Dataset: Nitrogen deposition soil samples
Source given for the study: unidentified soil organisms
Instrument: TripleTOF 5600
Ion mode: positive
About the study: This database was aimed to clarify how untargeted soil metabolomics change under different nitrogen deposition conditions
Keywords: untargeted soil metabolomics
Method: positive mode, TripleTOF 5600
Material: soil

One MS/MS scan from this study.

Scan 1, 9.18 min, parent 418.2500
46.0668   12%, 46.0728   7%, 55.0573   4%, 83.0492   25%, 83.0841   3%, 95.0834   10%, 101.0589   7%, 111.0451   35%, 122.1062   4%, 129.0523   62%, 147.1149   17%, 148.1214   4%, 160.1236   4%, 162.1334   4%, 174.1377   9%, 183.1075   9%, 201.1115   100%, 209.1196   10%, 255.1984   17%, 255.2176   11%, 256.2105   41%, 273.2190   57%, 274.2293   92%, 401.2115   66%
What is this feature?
Ion formula probably C23H36N3O2S+. A better scan would help confirm this. (p = 0.74).
Peak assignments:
83.0492 C5H7O+
101.0589 C5H9O2+
111.0451 C6H7O2+
256.2105 C15H30NS+
273.2190 C19H29O+
